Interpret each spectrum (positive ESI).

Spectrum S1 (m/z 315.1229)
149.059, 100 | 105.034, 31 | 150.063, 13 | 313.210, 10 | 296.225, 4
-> Tentatively Diethylene glycol dibenzoate, O=C(OCCOCCOC(=O)c1ccccc1)c1ccccc1 or a related isomer (C18H18O5, [M+H]+). A better scan would help confirm this. Estimated probability 0.54. Observed at 2.8 min.
Annotated peaks: 149.059 C9H9O2+; 105.034 C7H5O+
Possible structures for C18H18O5 [M+H]+ (probability): Diethylene glycol dibenzoate, O=C(OCCOCCOC(=O)c1ccccc1)c1ccccc1, p=39%; something else, p=61%

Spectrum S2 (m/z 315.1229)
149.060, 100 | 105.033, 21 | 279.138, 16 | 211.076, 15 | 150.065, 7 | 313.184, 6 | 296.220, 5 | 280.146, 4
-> Tentatively Diethylene glycol dibenzoate, O=C(OCCOCCOC(=O)c1ccccc1)c1ccccc1 or a related isomer (C18H18O5, [M+H]+). Estimated probability 0.58. Observed at 2.8 min.
Annotated peaks: 211.076 C14H11O2+; 149.060 C9H9O2+; 105.033 C7H5O+
Possible structures for C18H18O5 [M+H]+ (probability): Diethylene glycol dibenzoate, O=C(OCCOCCOC(=O)c1ccccc1)c1ccccc1, p=43%; something else, p=57%

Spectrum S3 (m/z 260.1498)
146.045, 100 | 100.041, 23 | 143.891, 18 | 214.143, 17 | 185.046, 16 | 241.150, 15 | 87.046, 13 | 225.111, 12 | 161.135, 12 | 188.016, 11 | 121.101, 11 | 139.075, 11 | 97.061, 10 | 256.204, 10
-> Best ion formula, uncertain: C12H22NO5+. Observed at 2.8 min.

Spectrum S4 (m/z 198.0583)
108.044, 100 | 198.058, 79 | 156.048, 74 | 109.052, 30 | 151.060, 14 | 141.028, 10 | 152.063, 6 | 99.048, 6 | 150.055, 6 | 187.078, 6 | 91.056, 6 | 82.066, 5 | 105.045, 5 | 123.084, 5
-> Best ion formula, uncertain: C9H12NO2S+. A better scan would help confirm this. Estimated probability 0.86. Observed at 2.8 min.
Annotated peaks: 198.058 precursor; 156.048 C7H10NOS+ loss of C2H2O; 150.055 C8H8NO2+ loss of CH4S; 109.052 C6H7NO+•; 108.044 C6H6NO+ loss of C3H6OS; 82.066 C5H8N+

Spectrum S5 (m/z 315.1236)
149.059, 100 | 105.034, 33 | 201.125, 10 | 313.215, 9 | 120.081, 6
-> Tentatively Diethylene glycol dibenzoate, O=C(OCCOCCOC(=O)c1ccccc1)c1ccccc1 or a related isomer (C18H18O5, [M+H]+). A better scan would help confirm this. Estimated probability 0.54. Observed at 2.8 min.
Annotated peaks: 149.059 C9H9O2+; 105.034 C7H5O+
Possible structures for C18H18O5 [M+H]+ (probability): Diethylene glycol dibenzoate, O=C(OCCOCCOC(=O)c1ccccc1)c1ccccc1, p=39%; something else, p=61%

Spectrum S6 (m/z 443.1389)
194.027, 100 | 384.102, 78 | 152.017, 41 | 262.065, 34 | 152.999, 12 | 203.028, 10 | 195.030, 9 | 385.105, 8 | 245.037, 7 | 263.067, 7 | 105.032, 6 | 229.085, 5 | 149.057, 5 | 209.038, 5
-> Candidate ion formulas, none certain: C21H23N4O5S+, score 0.46. Observed at 2.8 min.

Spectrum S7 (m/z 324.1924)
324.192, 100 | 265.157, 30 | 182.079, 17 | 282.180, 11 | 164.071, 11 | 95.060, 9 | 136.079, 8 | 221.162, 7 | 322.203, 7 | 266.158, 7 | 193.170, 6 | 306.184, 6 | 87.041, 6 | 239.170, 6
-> Best ion formula, uncertain: C16H26N3O4+. A better scan would help confirm this. Observed at 2.9 min.

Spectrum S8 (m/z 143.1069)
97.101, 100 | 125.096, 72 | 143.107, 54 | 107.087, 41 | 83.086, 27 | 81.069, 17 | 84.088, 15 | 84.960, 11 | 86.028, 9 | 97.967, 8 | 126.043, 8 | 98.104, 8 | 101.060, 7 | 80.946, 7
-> Ion C8H15O2+, likely [M+H]+ of C8H14O2; structure open. A better scan would help confirm this. Estimated probability 0.81. Observed at 2.9 min.
Annotated peaks: 143.107 precursor; 125.096 C8H13O+ loss of H2O; 101.060 C5H9O2+ loss of C3H6; 97.101 C7H13+ loss of CH2O2; 83.086 C6H11+ loss of C2H4O2; 81.069 C6H9+ loss of C2H6O2
Possible structures for C8H14O2 [M+H]+ (probability): gamma-Octanolactone, CCCCC1CCC(=O)O1, p=15%; 4-butyloxolan-2-one, CCCCC1COC(=O)C1, p=7%; CCCC1CCCC(=O)O1, p=6%; something else, p=72%

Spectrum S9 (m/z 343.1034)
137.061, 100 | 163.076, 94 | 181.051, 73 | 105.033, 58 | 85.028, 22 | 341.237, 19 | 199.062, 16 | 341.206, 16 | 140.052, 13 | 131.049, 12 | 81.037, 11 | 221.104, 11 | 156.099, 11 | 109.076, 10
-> Composition C15H19O9+; not identified further. A better scan would help confirm this. Estimated probability 0.93. Observed at 2.9 min.
Annotated peaks: 181.051 C9H9O4+; 163.076 C10H11O2+; 131.049 C9H7O+; 105.033 C7H5O+; 85.028 C4H5O2+

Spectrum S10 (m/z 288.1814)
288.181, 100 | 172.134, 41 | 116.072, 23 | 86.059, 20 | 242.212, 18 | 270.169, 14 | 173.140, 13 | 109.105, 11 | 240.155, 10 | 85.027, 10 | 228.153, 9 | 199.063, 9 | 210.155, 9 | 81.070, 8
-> Composition C14H26NO5+; not identified further. A better scan would help confirm this. Observed at 2.9 min.

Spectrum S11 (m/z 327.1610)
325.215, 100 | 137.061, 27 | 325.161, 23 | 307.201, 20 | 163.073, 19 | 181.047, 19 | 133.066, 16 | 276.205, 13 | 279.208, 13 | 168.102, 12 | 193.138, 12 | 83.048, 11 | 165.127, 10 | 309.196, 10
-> Fragments with one fitting formula: 165.127 C11H17O+. Observed at 2.9 min.

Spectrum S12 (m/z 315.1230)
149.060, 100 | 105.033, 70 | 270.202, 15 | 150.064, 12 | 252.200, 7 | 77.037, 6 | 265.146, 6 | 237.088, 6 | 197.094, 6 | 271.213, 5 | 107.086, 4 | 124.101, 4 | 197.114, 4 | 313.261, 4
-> [M+H]+ of C18H18O5; probably Diethylene glycol dibenzoate, O=C(OCCOCCOC(=O)c1ccccc1)c1ccccc1 or a near isomer. Likely class: Benzene and substituted derivatives. Estimated probability 0.75. Observed at 2.9 min.
Annotated peaks: 149.060 C9H9O2+; 107.086 C8H11+; 105.033 C7H5O+
Possible structures for C18H18O5 [M+H]+ (probability): Diethylene glycol dibenzoate, O=C(OCCOCCOC(=O)c1ccccc1)c1ccccc1, p=43%; something else, p=57%

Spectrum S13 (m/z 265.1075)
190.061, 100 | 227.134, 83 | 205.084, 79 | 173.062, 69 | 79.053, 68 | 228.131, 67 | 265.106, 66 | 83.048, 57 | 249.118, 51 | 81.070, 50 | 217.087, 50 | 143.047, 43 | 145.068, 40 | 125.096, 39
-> Fragments with one fitting formula: 125.096 C8H13O+, 81.070 C6H9+. Observed at 2.9 min.

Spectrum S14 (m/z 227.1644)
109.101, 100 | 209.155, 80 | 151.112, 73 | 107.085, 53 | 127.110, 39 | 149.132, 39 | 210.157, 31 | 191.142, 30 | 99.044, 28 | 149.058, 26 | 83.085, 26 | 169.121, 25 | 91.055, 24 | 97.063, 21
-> Composition C13H23O3+; not identified further. A better scan would help confirm this. Observed at 2.9 min.

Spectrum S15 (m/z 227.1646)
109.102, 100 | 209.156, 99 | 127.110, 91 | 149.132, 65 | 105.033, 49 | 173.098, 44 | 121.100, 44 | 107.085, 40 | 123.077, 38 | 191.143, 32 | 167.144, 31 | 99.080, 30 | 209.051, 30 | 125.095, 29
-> Best ion formula, uncertain: C13H23O3+. Observed at 3.0 min.

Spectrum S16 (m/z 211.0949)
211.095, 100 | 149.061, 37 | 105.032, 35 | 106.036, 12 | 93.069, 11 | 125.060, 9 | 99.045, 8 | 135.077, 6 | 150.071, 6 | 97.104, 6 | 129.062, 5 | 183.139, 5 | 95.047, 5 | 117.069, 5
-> Best ion formula, uncertain: C9H16NaO4+. A better scan would help confirm this. Observed at 3.0 min.

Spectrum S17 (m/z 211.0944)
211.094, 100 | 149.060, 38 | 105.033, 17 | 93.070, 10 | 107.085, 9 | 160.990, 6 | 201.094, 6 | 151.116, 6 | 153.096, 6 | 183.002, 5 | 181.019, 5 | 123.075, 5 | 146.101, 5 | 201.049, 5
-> Best ion formula, uncertain: C9H16NaO4+. A better scan would help confirm this. Observed at 3.0 min.

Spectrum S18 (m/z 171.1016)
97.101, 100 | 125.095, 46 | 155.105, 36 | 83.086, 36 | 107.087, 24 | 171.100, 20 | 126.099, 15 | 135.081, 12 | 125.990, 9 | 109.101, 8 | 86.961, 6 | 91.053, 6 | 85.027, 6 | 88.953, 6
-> Composition C9H15O3+; not identified further. A better scan would help confirm this. Estimated probability 0.96. Observed at 3.0 min.
Annotated peaks: 171.100 precursor; 135.081 C9H11O+ loss of 2 H2O; 125.095 C8H13O+ loss of CH2O2; 109.101 C8H13+ loss of CH2O3; 97.101 C7H13+ loss of C2H2O3; 83.086 C6H11+ loss of C3H4O3

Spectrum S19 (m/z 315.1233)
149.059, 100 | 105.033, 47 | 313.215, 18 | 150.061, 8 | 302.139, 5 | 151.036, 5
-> Tentatively Diethylene glycol dibenzoate, O=C(OCCOCCOC(=O)c1ccccc1)c1ccccc1 or a related isomer (C18H18O5, [M+H]+). A better scan would help confirm this. Estimated probability 0.69. Observed at 3.0 min.
Annotated peaks: 149.059 C9H9O2+; 105.033 C7H5O+
Possible structures for C18H18O5 [M+H]+ (probability): Diethylene glycol dibenzoate, O=C(OCCOCCOC(=O)c1ccccc1)c1ccccc1, p=46%; something else, p=54%

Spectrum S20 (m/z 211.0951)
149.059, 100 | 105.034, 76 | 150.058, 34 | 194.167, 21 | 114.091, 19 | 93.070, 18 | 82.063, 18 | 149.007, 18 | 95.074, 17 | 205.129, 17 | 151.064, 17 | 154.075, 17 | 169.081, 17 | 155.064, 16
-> Best ion formula, uncertain: C9H16NaO4+. A better scan would help confirm this. Observed at 3.0 min.

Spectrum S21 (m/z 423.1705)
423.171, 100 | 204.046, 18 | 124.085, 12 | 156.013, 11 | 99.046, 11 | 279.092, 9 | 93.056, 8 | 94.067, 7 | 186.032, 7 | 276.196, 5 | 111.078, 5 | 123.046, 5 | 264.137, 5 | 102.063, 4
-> Unknown. Observed at 3.0 min.

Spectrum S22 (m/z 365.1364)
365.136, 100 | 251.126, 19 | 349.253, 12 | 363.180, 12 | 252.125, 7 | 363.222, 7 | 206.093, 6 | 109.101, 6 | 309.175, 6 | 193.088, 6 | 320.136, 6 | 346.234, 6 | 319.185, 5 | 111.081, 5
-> Best ion formula, uncertain: C20H22NaO5+. Observed at 3.1 min.

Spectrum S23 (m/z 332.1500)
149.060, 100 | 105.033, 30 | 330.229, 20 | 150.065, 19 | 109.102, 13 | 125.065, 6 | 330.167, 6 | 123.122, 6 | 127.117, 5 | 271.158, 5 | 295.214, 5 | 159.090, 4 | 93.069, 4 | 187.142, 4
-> Best ion formula, uncertain: C18H22NO5+. Estimated probability 0.83. Observed at 3.1 min.
Annotated peaks: 149.060 C9H9O2+; 105.033 C7H5O+

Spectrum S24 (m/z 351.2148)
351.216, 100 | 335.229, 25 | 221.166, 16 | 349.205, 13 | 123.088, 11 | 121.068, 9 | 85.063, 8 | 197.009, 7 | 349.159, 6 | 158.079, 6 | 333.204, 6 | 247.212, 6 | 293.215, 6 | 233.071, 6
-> Best ion formula, uncertain: C18H32NaO5+. This ion alone may not settle the call. Observed at 3.1 min.

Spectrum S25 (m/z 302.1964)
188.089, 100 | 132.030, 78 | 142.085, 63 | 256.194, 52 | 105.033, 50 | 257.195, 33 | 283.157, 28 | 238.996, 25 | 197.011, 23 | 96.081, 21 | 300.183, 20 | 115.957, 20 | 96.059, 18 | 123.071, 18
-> Best ion formula, uncertain: C15H28NO5+. Some main peaks are unassigned, so the spectrum may be mixed. Observed at 3.1 min.

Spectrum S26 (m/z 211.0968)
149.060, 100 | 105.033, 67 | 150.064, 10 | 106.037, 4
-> Likely 2-(2-Hydroxyethoxy)ethyl benzoate, O=C(OCCOCCO)c1ccccc1 (C11H14O4, [M+H]+). Likely class: Benzene and substituted derivatives. Estimated probability 0.76. Observed at 3.1 min.
Annotated peaks: 149.060 C9H9O2+ loss of C2H6O2; 105.033 C7H5O+ benzoyl
Possible structures for C11H14O4 [M+H]+ (probability): 2-(2-Hydroxyethoxy)ethyl benzoate, O=C(OCCOCCO)c1ccccc1, p=76%; something else, p=24%

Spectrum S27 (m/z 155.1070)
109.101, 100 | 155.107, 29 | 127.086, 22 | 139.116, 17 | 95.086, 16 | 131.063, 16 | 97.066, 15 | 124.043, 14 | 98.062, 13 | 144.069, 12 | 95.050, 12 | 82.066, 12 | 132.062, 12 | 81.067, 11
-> Composition C9H15O2+; not identified further. Observed at 3.2 min.

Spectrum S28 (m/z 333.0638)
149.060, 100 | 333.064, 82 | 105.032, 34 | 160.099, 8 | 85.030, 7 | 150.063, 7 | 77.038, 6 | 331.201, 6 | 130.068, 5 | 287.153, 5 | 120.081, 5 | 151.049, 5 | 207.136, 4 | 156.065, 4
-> [M+Na]+ of C12H14N4O4S; best candidate, uncertain: Sulfadimethoxine, COc1cc(NS(=O)(=O)c2ccc(N)cc2)nc(OC)n1. Likely class: Benzene and substituted derivatives. This ion alone may not settle the call. Estimated probability 0.68. Observed at 3.2 min.
Annotated peaks: 333.064 precursor; 156.065 C7H10NO3+; 151.049 C5H8N2NaO2+; 149.060 C9H9O2+; 120.081 C8H10N+; 105.032 C5H3N3+•; 77.038 C6H5+

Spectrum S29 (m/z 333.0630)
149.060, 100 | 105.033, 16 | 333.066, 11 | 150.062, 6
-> Likely Sulfadimethoxine, COc1cc(NS(=O)(=O)c2ccc(N)cc2)nc(OC)n1 (C12H14N4O4S, [M+Na]+). This ion alone may not settle the call. Estimated probability 0.71. Observed at 3.2 min.
Annotated peaks: 333.066 precursor; 149.060 C9H9O2+; 105.033 C7H5O+

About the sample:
Organism: Homo sapiens
Instrument: maXis
Study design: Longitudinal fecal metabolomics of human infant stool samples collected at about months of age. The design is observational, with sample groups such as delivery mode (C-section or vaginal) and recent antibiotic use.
Material: stool
Extract: 90% EtOH
Treatment: antibiotic use within <6 months
Clinical group: born by C-section
Study: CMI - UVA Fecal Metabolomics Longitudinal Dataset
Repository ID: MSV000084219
